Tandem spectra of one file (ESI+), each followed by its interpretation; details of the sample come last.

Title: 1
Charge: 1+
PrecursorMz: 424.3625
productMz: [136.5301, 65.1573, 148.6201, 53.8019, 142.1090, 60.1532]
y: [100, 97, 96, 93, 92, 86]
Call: Tentative composition C22H50NO6+. This scan alone may not settle the call. Much of the strong signal is not assigned to this ion. RT 2.0 min. CE 50.

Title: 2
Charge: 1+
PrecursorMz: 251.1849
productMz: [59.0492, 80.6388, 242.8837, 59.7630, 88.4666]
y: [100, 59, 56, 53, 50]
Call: Ion formula C12H27O5+; adduct and structure open. This scan alone may not settle the call. Much of the strong signal is not assigned to this ion. RT 2.0 min. CE 50.

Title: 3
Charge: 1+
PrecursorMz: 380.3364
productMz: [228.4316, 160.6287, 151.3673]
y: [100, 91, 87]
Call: Tentative composition C20H46NO5+. This scan alone may not settle the call. Much of the strong signal is not assigned to this ion. RT 2.0 min. CE 50.

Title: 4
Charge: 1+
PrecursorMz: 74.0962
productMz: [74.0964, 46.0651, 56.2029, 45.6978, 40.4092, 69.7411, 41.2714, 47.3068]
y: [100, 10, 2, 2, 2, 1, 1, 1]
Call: Ion formula C4H12N+; adduct and structure open. Likely class: Organonitrogen compounds. This scan alone may not settle the call. (p = 0.98). RT 2.0 min. CE 50.
Peak assignments: 74.0964 = C4H12N+ precursor; 46.0651 = C2H8N+

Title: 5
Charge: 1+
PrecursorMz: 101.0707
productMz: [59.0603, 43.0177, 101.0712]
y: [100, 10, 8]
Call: Ion formula C4H9N2O+; adduct and structure open. (p = 0.97). RT 2.0 min. CE 50.
Peak assignments: 101.0712 = C4H9N2O+ precursor; 59.0603 = C2H7N2+; 43.0177 = C2H3O+

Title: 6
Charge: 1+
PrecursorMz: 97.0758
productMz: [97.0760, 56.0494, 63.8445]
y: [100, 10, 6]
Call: Ion formula C5H9N2+; adduct and structure open. This scan alone may not settle the call. (p = 0.96). RT 2.0 min. CE 50.
Peak assignments: 97.0760 = C5H9N2+ precursor; 56.0494 = C3H6N+

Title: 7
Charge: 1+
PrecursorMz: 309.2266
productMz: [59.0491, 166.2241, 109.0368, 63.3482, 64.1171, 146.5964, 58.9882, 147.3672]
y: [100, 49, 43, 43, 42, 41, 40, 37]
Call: Tentative composition C15H33O6+. Much of the strong signal is not assigned to this ion. RT 2.0 min. CE 50.

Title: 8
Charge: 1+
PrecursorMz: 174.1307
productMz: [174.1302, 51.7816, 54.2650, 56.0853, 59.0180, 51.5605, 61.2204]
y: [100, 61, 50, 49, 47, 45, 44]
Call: Ion formula C9H20NS+; adduct and structure open. This scan alone may not settle the call. Much of the strong signal is not assigned to this ion. RT 2.0 min. CE 50.

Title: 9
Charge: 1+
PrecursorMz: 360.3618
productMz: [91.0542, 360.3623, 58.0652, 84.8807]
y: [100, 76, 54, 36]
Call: [M]+ of C25H46N; a weak lead is Cetalkonium, CCCCCCCCCCCCCCCC[N+](C)(C)Cc1ccccc1 or something close to it. Likely class: Benzene and substituted derivatives. (p = 0.67). RT 2.0 min. CE 50.
Peak assignments: 360.3623 = C25H46N+ precursor; 91.0542 = C7H7+; 58.0652 = C3H8N+
Structure candidates for C25H46N [M]+, most likely first: Cetalkonium, CCCCCCCCCCCCCCCC[N+](C)(C)Cc1ccccc1 (49%); something else (51%)

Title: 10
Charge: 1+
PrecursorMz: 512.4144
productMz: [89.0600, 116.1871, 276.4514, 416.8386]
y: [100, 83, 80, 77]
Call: Tentative composition C26H58NO8+. This scan alone may not settle the call. Much of the strong signal is not assigned to this ion. RT 2.0 min. CE 50.

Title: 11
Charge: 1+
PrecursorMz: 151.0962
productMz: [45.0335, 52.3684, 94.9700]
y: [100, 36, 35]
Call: Ion formula C6H15O4+; adduct and structure open. This scan alone may not settle the call. (p = 0.98). RT 2.0 min. CE 50.
Peak assignments: 45.0335 = C2H5O+
Structure candidates for C6H14O4 [M+H]+, most likely first: Triethylene glycol, OCCOCCOCCO (23%); 2,4-dimethoxybutane-1,3-diol, COCC(O)C(CO)OC (3%); something else (74%)

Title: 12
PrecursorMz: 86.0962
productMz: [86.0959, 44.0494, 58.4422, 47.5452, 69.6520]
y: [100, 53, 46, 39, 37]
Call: Ion formula C5H12N+; adduct and structure open. This scan alone may not settle the call. The spectrum may be mixed. RT 2.0 min. CE 50.

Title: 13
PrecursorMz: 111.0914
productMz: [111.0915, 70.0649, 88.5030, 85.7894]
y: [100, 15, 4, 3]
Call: Ion formula C6H11N2+; adduct and structure open. This scan alone may not settle the call. (p = 0.97). RT 2.0 min. CE 50.
Peak assignments: 111.0915 = C6H11N2+ precursor; 70.0649 = C4H8N+

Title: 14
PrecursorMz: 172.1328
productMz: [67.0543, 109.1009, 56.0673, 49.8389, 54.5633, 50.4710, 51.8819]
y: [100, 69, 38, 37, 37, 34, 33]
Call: Ion formula C9H18NO2+; adduct and structure open. Much of the strong signal is not assigned to this ion. RT 2.0 min. CE 50.

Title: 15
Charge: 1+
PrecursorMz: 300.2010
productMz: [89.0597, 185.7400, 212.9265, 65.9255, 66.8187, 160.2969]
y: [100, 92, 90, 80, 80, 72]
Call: Ion formula C12H30NO7+; adduct and structure open. Another ion of the same compound would help confirm this. Much of the strong signal is not assigned to this ion. RT 2.0 min. CE 50.

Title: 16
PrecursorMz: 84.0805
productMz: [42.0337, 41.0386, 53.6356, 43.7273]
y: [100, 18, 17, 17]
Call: Ion formula C5H10N+; adduct and structure open. May be an in-source fragment. (p = 0.94). RT 2.0 min. CE 50.
Peak assignments: 42.0337 = C2H4N+; 41.0386 = C3H5+

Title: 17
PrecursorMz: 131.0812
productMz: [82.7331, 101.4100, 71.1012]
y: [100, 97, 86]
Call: Ion formula C5H11N2O2+; adduct and structure open. This scan alone may not settle the call. RT 2.0 min. CE 50.

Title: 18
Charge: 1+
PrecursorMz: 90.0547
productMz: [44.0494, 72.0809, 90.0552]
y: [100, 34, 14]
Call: [M+H]+ of C3H7NO2; best candidate, uncertain: Alanine, CC(N)C(=O)O. Likely class: Carboxylic acids and derivatives. (p = 0.51). RT 2.0 min. CE 50.
Peak assignments: 90.0552 = C3H8NO2+ precursor; 44.0494 = C2H6N+
Structure candidates for C3H7NO2 [M+H]+, most likely first: Alanine, CC(N)C(=O)O (51%); Sarcosine, CNCC(=O)O (13%); something else (36%)

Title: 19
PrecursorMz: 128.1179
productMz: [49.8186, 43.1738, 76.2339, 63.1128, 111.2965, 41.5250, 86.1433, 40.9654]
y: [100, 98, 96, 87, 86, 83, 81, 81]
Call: Tentative composition C6H14N3+. Another ion of the same compound would help confirm this. Much of the strong signal is not assigned to this ion. The spectrum may be mixed. RT 2.0 min. CE 50.

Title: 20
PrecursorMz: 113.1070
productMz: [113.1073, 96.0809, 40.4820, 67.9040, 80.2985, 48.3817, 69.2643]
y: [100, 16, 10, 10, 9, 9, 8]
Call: Ion formula C6H13N2+; adduct and structure open. This scan alone may not settle the call. RT 2.0 min. CE 50.

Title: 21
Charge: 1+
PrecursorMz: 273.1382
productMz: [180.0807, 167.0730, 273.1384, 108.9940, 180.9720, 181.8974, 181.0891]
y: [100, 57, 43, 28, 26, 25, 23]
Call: Tentative composition C19H17N2+. (p = 0.65). RT 2.0 min. CE 50.
Peak assignments: 273.1384 = C19H17N2+ precursor; 181.0891 = C13H11N+•; 180.0807 = C13H10N+; 167.0730 = C12H9N+•

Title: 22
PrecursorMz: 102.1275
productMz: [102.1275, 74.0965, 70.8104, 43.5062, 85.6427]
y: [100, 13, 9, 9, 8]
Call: Ion formula C6H16N+; adduct and structure open. This scan alone may not settle the call. RT 2.0 min. CE 50.

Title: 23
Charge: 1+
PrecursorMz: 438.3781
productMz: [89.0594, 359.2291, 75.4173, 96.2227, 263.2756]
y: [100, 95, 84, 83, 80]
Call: Tentative composition C23H52NO6+. This scan alone may not settle the call. Much of the strong signal is not assigned to this ion. RT 2.0 min. CE 50.

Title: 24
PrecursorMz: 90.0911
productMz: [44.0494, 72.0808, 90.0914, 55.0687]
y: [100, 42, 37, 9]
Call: C4H12NO+; most likely C4H11NO as [M+H]+. No structure assigned. (p = 0.81) The spectrum may be mixed. RT 2.0 min. CE 50.
Peak assignments: 90.0914 = C4H12NO+ precursor; 72.0808 = C4H10N+; 44.0494 = C2H6N+
Structure candidates for C4H11NO [M+H]+, most likely first: Dimethylethanolamine, CN(C)CCO (30%); 2-(ethylamino)ethanol, CCNCCO (4%); something else (66%)

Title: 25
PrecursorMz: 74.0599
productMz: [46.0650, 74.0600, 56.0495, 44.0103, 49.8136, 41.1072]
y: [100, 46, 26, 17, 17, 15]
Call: Ion formula C3H8NO+; adduct and structure open. (p = 0.99) The spectrum may be mixed. RT 2.0 min. CE 50.
Peak assignments: 74.0600 = C3H8NO+ precursor; 56.0495 = C3H6N+; 46.0650 = C2H8N+
Structure candidates for C3H7NO [M+H]+, most likely first: N-Methylacetamide, CNC(C)=O (12%); Acetone oxime, CC(C)=NO (11%); 2-aminoprop-2-en-1-ol, C=C(N)CO (4%); something else (73%)

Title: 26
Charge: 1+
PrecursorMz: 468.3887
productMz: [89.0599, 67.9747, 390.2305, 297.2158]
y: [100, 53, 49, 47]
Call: Tentative composition C24H54NO7+. This scan alone may not settle the call. RT 2.0 min. CE 50.

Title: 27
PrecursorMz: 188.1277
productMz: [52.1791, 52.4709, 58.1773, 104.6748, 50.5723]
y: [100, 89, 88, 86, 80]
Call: Ion formula C9H18NO3+; adduct and structure open. This scan alone may not settle the call. Much of the strong signal is not assigned to this ion. RT 2.0 min. CE 50.

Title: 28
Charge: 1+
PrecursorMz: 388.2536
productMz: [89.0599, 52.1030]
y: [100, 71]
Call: Likely Octaethylene glycol, OCCOCCOCCOCCOCCOCCOCCOCCO (C16H34O9, [M+NH4]+). Likely class: Organooxygen compounds. This scan alone may not settle the call. (p = 0.85). RT 2.0 min. CE 50.
Peak assignments: 89.0599 = C4H9O2+
Structure candidates for C16H34O9 [M+NH4]+, most likely first: Octaethylene glycol, OCCOCCOCCOCCOCCOCCOCCOCCO (85%); something else (15%)

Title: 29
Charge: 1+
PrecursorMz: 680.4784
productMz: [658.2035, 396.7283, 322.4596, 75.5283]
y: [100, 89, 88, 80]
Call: Tentative composition C42H67NO4P+. Another ion of the same compound would help confirm this. Much of the strong signal is not assigned to this ion. RT 2.0 min. CE 50.

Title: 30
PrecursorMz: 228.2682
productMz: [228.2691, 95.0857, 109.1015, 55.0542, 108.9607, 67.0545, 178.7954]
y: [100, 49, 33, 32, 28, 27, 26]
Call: Tentative composition C15H34N+. The spectrum may be mixed. RT 2.0 min. CE 50.

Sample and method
Mass spectrometer: Thermo Orbitrap Exploris 240
Run type: blank
Study: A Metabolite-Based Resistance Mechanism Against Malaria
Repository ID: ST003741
